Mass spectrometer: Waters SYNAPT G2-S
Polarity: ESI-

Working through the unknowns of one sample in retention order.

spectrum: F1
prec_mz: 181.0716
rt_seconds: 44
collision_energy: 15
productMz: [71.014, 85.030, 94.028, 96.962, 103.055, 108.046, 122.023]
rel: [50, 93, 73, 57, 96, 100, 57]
assignment: ["C3H3O2-", "C4H5O2- loss of C2H8O4", null, null, null, null, null]
ID: Ion formula probably C6H13O6-. Confidence 0.69.

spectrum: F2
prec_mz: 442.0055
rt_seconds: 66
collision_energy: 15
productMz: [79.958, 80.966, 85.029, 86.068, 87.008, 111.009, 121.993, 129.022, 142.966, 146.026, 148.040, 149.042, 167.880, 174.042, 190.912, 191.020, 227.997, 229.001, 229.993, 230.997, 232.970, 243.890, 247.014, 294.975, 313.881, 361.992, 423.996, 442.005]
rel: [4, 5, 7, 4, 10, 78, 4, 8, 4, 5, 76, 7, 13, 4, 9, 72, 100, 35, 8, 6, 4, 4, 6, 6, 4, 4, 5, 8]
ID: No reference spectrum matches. Candidate ion formulas, none certain: C11H12N3O14S- (87% of fragment height); C16H12NO12S- (87% of fragment height).

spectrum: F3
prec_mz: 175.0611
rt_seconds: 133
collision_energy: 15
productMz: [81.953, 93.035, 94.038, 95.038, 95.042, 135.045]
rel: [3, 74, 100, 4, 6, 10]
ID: Ion C7H11O5-, likely [M-H]- of C7H12O5; structure open. Much of the strong signal is not assigned to this ion.
